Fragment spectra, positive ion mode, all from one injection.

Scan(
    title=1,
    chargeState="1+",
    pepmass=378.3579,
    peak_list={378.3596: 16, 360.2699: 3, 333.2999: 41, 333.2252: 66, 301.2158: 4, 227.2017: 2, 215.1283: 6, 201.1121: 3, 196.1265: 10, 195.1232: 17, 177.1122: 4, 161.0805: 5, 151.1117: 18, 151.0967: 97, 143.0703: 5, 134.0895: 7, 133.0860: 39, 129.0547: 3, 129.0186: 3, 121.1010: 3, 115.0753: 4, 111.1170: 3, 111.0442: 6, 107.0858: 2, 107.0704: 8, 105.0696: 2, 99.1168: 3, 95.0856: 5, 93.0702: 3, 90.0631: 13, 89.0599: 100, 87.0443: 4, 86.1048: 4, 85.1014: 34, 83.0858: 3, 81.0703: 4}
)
[M+NH4]+ of C21H44O4; a weak lead is 2-[2-(2-pentadecoxyethoxy)ethoxy]ethanol, CCCCCCCCCCCCCCCOCCOCCOCCO or something close to it. RT 660 s.
Structure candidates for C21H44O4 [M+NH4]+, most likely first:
  2-[2-(2-pentadecoxyethoxy)ethoxy]ethanol, CCCCCCCCCCCCCCCOCCOCCOCCO (0.23)
  other (0.77)
Annotated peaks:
  378.3596 = C21H48NO4+ (precursor)
  333.2999 = C19H41O4+
  151.1117 = C10H15O+
  151.0967 = C6H15O4+
  115.0753 = C6H11O2+
  107.0704 = C4H11O3+
  95.0856 = C7H11+
  87.0443 = C4H7O2+
  85.1014 = C6H13+

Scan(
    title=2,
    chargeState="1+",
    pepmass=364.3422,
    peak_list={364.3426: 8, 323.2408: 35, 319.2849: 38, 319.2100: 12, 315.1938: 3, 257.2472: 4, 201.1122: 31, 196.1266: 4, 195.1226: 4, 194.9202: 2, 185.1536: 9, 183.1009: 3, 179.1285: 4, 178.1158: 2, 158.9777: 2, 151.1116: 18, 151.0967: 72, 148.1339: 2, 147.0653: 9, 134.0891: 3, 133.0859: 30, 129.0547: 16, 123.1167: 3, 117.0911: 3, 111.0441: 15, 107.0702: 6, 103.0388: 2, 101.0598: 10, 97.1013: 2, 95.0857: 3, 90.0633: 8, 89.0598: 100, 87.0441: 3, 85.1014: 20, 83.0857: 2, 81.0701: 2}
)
[M+NH4]+ of C20H42O4; a weak lead is 2-[2-(2-tetradecoxyethoxy)ethoxy]ethanol, CCCCCCCCCCCCCCOCCOCCOCCO or something close to it. Class: Organooxygen compounds. RT 661 s.
Structure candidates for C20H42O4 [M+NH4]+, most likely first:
  2-[2-(2-tetradecoxyethoxy)ethoxy]ethanol, CCCCCCCCCCCCCCOCCOCCOCCO (0.22)
  other (0.78)
Annotated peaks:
  364.3426 = C20H46NO4+ (precursor)
  319.2849 = C18H39O4+
  185.1536 = C11H21O2+
  151.1116 = C10H15O+
  151.0967 = C6H15O4+
  107.0702 = C4H11O3+
  101.0598 = C5H9O2+
  85.1014 = C6H13+

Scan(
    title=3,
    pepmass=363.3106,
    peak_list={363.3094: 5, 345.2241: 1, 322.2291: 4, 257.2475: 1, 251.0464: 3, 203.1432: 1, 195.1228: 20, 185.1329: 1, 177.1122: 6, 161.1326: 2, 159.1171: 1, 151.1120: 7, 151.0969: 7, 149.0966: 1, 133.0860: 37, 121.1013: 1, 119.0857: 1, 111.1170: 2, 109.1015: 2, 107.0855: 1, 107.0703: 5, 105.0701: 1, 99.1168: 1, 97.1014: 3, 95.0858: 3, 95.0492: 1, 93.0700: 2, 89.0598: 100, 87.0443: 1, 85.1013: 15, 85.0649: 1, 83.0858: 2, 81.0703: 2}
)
[M+H]+ of C20H42O5; a weak lead is 3,6,9,12-Tetraoxatetracosan-1-ol, CCCCCCCCCCCCOCCOCCOCCOCCO or something close to it. Class: Organooxygen compounds. RT 661 s.
Structure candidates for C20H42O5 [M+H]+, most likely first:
  3,6,9,12-Tetraoxatetracosan-1-ol, CCCCCCCCCCCCOCCOCCOCCOCCO (0.31)
  2-[2-[2-[2-(3-methylundecoxy)ethoxy]ethoxy]ethoxy]ethanol, CCCCCCCCC(C)CCOCCOCCOCCOCCO (0.03)
  other (0.66)
Annotated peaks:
  363.3094 = C20H43O5+ (precursor)
  195.1228 = C8H19O5+
  151.1120 = C10H15O+
  151.0969 = C6H15O4+
  107.0703 = C4H11O3+
  85.1013 = C6H13+

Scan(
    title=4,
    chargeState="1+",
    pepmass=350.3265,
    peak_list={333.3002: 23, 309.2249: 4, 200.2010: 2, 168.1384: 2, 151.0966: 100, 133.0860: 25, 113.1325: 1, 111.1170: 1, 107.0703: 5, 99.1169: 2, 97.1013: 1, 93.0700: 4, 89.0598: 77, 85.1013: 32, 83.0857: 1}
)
[M+NH4]+ of C19H40O4; a weak lead is 2-[2-(2-tridecoxyethoxy)ethoxy]ethanol, CCCCCCCCCCCCCOCCOCCOCCO or something close to it. RT 661 s.
Structure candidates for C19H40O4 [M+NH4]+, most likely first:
  2-[2-(2-tridecoxyethoxy)ethoxy]ethanol, CCCCCCCCCCCCCOCCOCCOCCO (0.57)
  other (0.43)
Annotated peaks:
  333.3002 = C19H41O4+
  151.0966 = C6H15O4+
  107.0703 = C4H11O3+
  85.1013 = C6H13+

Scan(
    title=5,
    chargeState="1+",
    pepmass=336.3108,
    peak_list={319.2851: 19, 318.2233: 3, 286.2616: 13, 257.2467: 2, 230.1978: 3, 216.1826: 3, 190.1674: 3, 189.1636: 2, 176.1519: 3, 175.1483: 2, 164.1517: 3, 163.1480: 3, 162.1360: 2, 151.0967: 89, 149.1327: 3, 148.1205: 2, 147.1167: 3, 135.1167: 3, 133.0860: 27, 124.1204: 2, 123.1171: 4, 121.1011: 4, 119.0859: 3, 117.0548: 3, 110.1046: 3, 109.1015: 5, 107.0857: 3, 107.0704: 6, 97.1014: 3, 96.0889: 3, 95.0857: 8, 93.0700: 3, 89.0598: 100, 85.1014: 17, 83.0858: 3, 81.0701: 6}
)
[M+NH4]+ of C18H38O4; a weak lead is Triethylene Glycol Monododecyl Ether, CCCCCCCCCCCCOCCOCCOCCO or something close to it. Class: Organooxygen compounds. RT 663 s.
Structure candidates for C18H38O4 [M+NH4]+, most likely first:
  Triethylene Glycol Monododecyl Ether, CCCCCCCCCCCCOCCOCCOCCO (0.69)
  2-[2-[2-(10-methylundecoxy)ethoxy]ethoxy]ethanol, CC(C)CCCCCCCCCOCCOCCOCCO (0.06)
  2-[2-[2-(3-methylundecoxy)ethoxy]ethoxy]ethanol, CCCCCCCCC(C)CCOCCOCCOCCO (0.05)
  2-[2-[2-(9-methylundecoxy)ethoxy]ethoxy]ethanol, CCC(C)CCCCCCCCOCCOCCOCCO (0.04)
  2-[2-[2-(5-methylundecoxy)ethoxy]ethoxy]ethanol, CCCCCCC(C)CCCCOCCOCCOCCO (0.03)
  other (0.13)
Annotated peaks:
  319.2851 = C18H39O4+
  151.0967 = C6H15O4+
  109.1015 = C8H13+
  107.0704 = C4H11O3+
  95.0857 = C7H11+
  85.1014 = C6H13+
  81.0701 = C6H9+

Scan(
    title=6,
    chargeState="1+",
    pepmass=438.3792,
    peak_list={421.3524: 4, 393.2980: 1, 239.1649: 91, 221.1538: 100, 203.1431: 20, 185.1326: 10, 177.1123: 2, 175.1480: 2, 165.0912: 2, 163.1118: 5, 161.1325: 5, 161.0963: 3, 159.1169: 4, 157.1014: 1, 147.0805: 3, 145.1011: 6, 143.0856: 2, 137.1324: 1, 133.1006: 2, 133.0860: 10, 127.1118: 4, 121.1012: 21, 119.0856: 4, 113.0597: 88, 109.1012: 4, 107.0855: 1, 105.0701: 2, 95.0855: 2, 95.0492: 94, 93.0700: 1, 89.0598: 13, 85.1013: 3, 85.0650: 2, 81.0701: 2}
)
[M+NH4]+ of C23H48O6; a weak lead is 2-[2-[2-[2-(2-tridecoxyethoxy)ethoxy]ethoxy]ethoxy]ethanol, CCCCCCCCCCCCCOCCOCCOCCOCCOCCO or something close to it. Class: Organooxygen compounds. RT 665 s.
Structure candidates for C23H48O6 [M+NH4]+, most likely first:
  2-[2-[2-[2-(2-tridecoxyethoxy)ethoxy]ethoxy]ethoxy]ethanol, CCCCCCCCCCCCCOCCOCCOCCOCCOCCO (0.14)
  other (0.86)
Annotated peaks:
  239.1649 = C14H23O3+
  221.1538 = C14H21O2+
  203.1431 = C14H19O+
  185.1326 = C14H17+
  163.1118 = C11H15O+
  161.1325 = C12H17+
  159.1169 = C12H15+
  145.1011 = C11H13+
  127.1118 = C8H15O+
  121.1012 = C9H13+
  119.0856 = C9H11+
  113.0597 = C6H9O2+
  109.1012 = C8H13+
  95.0492 = C6H7O+

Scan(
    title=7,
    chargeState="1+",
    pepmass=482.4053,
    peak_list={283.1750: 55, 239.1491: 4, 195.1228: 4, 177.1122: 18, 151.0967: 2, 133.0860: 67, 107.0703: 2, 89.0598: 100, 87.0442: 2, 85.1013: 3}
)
Ion C25H56NO7+, likely [M+NH4]+ of C25H52O7; structure open. Class: Organooxygen compounds. RT 668 s.
Structure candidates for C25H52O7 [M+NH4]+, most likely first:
  CCCCCCCCCCCCCOCCOCCOCCOCCOCCOCCO (0.27)
  CCCCCCCCCCCC(C)OCCOCCOCCOCCOCCOCCO (in silico) (0.08)
  other (0.65)
Annotated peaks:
  283.1750 = C12H27O7+
  239.1491 = C10H23O6+
  195.1228 = C8H19O5+

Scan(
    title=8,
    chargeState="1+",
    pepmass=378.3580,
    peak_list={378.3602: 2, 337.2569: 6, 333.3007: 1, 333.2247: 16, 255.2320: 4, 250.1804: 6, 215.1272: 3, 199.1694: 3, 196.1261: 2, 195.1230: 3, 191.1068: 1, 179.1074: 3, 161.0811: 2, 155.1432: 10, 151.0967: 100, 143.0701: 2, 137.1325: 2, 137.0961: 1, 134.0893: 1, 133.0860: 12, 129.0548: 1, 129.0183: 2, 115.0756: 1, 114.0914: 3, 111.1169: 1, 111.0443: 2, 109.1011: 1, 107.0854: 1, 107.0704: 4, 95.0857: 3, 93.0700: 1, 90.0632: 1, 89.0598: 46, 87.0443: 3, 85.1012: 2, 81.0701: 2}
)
Ion C21H48NO4+, likely [M+NH4]+ of C21H44O4; structure open. RT 669 s.
Structure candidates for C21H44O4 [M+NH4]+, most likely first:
  2-[2-(2-pentadecoxyethoxy)ethoxy]ethanol, CCCCCCCCCCCCCCCOCCOCCOCCO (0.51)
  other (0.49)
Annotated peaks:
  378.3602 = C21H48NO4+ (precursor)
  155.1432 = C10H19O+
  151.0967 = C6H15O4+

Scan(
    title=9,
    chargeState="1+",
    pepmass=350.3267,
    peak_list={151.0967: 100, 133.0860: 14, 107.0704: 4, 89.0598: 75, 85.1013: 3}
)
[M+NH4]+ of C19H40O4; a weak lead is 2-[2-(2-tridecoxyethoxy)ethoxy]ethanol, CCCCCCCCCCCCCOCCOCCOCCO or something close to it. Class: Organooxygen compounds. RT 669 s.
Structure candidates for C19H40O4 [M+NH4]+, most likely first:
  2-[2-(2-tridecoxyethoxy)ethoxy]ethanol, CCCCCCCCCCCCCOCCOCCOCCO (0.50)
  2-[2-(2-tridecan-2-yloxyethoxy)ethoxy]ethanol, CCCCCCCCCCCC(C)OCCOCCOCCO (0.09)
  other (0.41)
Annotated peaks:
  151.0967 = C6H15O4+

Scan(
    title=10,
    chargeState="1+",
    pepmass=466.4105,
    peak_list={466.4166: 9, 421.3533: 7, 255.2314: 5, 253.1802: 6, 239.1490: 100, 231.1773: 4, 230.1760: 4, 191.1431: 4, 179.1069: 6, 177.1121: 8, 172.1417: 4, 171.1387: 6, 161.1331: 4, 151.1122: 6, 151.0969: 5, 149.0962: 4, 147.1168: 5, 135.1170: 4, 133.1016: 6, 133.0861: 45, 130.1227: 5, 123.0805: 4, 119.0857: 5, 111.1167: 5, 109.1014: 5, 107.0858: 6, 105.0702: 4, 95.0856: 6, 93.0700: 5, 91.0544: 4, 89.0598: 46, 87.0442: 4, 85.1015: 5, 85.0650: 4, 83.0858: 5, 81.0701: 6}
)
Ion C25H56NO6+, likely [M+NH4]+ of C25H52O6; structure open. RT 670 s.
Structure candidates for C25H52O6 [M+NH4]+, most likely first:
  CCCCCCCCCCCCCCCOCCOCCOCCOCCOCCO (0.22)
  CCCCCCCCCCCCCC(C)OCCOCCOCCOCCOCCO (in silico) (0.04)
  other (0.74)
Annotated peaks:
  421.3533 = C23H49O6+
  255.2314 = C16H31O2+
  253.1802 = C15H25O3+
  239.1490 = C10H23O6+
  179.1069 = C11H15O2+
  171.1387 = C10H19O2+
  151.1122 = C10H15O+
  151.0969 = C6H15O4+
  147.1168 = C11H15+
  133.1016 = C10H13+
  119.0857 = C9H11+
  111.1167 = C8H15+
  109.1014 = C8H13+
  107.0858 = C8H11+
  105.0702 = C8H9+
  95.0856 = C7H11+
  93.0700 = C7H9+
  87.0442 = C4H7O2+
  85.1015 = C6H13+
  85.0650 = C5H9O+
  83.0858 = C6H11+
  81.0701 = C6H9+

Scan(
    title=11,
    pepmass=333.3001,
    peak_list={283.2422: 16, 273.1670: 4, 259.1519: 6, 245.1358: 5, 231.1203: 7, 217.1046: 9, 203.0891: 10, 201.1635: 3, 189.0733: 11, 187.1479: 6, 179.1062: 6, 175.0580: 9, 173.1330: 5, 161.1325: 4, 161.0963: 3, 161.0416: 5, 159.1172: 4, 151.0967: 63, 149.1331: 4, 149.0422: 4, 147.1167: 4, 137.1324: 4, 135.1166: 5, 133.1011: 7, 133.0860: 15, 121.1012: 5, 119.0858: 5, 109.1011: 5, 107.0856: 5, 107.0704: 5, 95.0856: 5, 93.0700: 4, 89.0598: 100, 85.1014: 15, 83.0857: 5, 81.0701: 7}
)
[M+H]+ of C19H40O4; a weak lead is 2-[2-(2-tridecoxyethoxy)ethoxy]ethanol, CCCCCCCCCCCCCOCCOCCOCCO or something close to it. Class: Organooxygen compounds. RT 670 s.
Structure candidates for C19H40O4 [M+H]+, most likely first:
  2-[2-(2-tridecoxyethoxy)ethoxy]ethanol, CCCCCCCCCCCCCOCCOCCOCCO (0.18)
  other (0.82)
Annotated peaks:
  161.1325 = C12H17+
  151.0967 = C6H15O4+
  149.1331 = C11H17+
  147.1167 = C11H15+
  135.1166 = C10H15+
  133.1011 = C10H13+
  121.1012 = C9H13+
  119.0858 = C9H11+
  109.1011 = C8H13+
  107.0856 = C8H11+
  107.0704 = C4H11O3+
  95.0856 = C7H11+
  93.0700 = C7H9+
  85.1014 = C6H13+
  83.0857 = C6H11+
  81.0701 = C6H9+

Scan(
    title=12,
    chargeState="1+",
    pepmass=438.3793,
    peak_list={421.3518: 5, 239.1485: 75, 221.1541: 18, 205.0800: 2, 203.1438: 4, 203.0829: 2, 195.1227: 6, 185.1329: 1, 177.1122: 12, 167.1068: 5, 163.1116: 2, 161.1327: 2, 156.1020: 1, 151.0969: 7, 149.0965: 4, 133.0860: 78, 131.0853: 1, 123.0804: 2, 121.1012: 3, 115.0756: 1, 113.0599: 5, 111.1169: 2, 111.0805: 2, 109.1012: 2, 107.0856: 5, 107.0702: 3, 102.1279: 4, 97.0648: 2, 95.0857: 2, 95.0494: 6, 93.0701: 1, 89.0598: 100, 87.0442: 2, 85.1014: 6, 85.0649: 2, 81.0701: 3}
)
Ion C23H52NO6+, likely [M+NH4]+ of C23H48O6; structure open. Class: Organooxygen compounds. RT 671 s.
Structure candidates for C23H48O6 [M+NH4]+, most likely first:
  2-[2-[2-[2-(2-tridecoxyethoxy)ethoxy]ethoxy]ethoxy]ethanol, CCCCCCCCCCCCCOCCOCCOCCOCCOCCO (0.13)
  CCCCCCCCCCCC(C)OCCOCCOCCOCCOCCO (in silico) (0.08)
  CCCCCCCC(CCCCC)OCCOCCOCCOCCOCCO (0.03)
  other (0.76)
Annotated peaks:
  421.3518 = C23H49O6+
  239.1485 = C10H23O6+
  221.1541 = C14H21O2+
  195.1227 = C8H19O5+
  167.1068 = C10H15O2+
  151.0969 = C6H15O4+
  149.0965 = C10H13O+
  113.0599 = C6H9O2+
  107.0856 = C8H11+
  95.0494 = C6H7O+
  85.1014 = C6H13+

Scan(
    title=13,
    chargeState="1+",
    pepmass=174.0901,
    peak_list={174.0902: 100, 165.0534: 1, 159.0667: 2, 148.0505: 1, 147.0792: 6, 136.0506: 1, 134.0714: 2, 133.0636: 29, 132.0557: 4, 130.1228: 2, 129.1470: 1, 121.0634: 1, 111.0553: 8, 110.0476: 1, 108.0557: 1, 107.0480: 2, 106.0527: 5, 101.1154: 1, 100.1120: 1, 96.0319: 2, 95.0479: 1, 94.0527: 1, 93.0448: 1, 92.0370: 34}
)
Neutral losses: HCN to 147.0792. Low-mass fragments fit 134.0714 C7H8N3+, 132.0557 C7H6N3+. No confident formula. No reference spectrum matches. RT 673 s.

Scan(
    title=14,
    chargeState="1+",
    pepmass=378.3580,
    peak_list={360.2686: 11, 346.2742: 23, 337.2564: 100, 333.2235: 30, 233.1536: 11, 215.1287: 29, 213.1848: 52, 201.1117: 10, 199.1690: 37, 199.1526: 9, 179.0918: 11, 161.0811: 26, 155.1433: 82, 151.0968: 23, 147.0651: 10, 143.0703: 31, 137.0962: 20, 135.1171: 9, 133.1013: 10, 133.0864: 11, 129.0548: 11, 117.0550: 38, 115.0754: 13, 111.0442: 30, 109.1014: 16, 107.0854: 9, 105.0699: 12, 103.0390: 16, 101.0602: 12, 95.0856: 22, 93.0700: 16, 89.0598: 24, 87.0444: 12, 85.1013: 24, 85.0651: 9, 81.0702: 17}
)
Ion C21H48NO4+, likely [M+NH4]+ of C21H44O4; structure open. A better scan would help confirm this. RT 675 s.
Structure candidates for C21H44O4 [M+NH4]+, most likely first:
  2-[2-(2-pentadecoxyethoxy)ethoxy]ethanol, CCCCCCCCCCCCCCCOCCOCCOCCO (0.43)
  other (0.57)
Annotated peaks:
  199.1690 = C12H23O2+
  155.1433 = C10H19O+
  151.0968 = C6H15O4+
  137.0962 = C9H13O+
  135.1171 = C10H15+
  133.1013 = C10H13+
  117.0550 = C5H9O3+
  115.0754 = C6H11O2+
  109.1014 = C8H13+
  107.0854 = C8H11+
  105.0699 = C8H9+
  103.0390 = C4H7O3+
  101.0602 = C5H9O2+
  95.0856 = C7H11+
  93.0700 = C7H9+
  87.0444 = C4H7O2+
  85.1013 = C6H13+
  85.0651 = C5H9O+
  81.0702 = C6H9+

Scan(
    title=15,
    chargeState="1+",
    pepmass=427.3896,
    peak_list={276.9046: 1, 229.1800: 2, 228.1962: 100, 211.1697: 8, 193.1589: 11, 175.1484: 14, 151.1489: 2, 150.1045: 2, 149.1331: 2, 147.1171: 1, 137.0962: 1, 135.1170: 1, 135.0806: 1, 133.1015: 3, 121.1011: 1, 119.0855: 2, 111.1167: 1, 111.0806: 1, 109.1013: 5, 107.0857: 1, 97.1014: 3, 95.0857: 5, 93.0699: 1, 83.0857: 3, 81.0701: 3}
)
Tentative composition C25H51N2O3+. This ion alone may not settle the call. RT 678 s.
Annotated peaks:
  228.1962 = C13H26NO2+
  211.1697 = C13H23O2+
  193.1589 = C13H21O+
  175.1484 = C13H19+
  109.1013 = C8H13+
  95.0857 = C7H11+

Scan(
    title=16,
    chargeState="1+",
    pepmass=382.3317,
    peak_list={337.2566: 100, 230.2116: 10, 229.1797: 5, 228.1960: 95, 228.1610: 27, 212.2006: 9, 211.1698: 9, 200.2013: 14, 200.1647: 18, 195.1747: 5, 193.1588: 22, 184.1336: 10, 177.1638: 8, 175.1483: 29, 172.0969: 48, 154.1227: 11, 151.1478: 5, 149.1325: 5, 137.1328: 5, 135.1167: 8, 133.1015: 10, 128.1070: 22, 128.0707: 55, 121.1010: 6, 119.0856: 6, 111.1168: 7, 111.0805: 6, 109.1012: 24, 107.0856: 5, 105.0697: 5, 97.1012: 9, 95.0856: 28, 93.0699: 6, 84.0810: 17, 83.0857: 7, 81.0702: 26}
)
Ion C23H44NO3+, likely [M+H]+ of C23H43NO3; structure open. RT 679 s.
Annotated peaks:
  230.2116 = C13H28NO2+
  229.1797 = C13H25O3+
  228.1960 = C13H26NO2+
  212.2006 = C13H26NO+
  211.1698 = C13H23O2+
  200.2013 = C12H26NO+
  200.1647 = C11H22NO2+
  195.1747 = C13H23O+
  193.1588 = C13H21O+
  184.1336 = C10H18NO2+
  177.1638 = C13H21+
  175.1483 = C13H19+
  172.0969 = C8H14NO3+
  154.1227 = C9H16NO+
  151.1478 = C11H19+
  149.1325 = C11H17+
  137.1328 = C10H17+
  135.1167 = C10H15+
  133.1015 = C10H13+
  128.1070 = C7H14NO+
  128.0707 = C6H10NO2+
  121.1010 = C9H13+
  119.0856 = C9H11+
  111.1168 = C8H15+
  111.0805 = C7H11O+
  109.1012 = C8H13+
  107.0856 = C8H11+
  105.0697 = C8H9+
  97.1012 = C7H13+
  95.0856 = C7H11+
  93.0699 = C7H9+
  84.0810 = C5H10N+
  83.0857 = C6H11+
  81.0702 = C6H9+

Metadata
Source given for the study: environmental samples
Instrument: Q Exactive
Study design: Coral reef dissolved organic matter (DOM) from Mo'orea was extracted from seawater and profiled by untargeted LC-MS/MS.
Setting: coral reef, Mo'orea
Material: seawater DOM (PPL extract)
Method: Q Exactive LC-MS/MS, PPL extract
Title: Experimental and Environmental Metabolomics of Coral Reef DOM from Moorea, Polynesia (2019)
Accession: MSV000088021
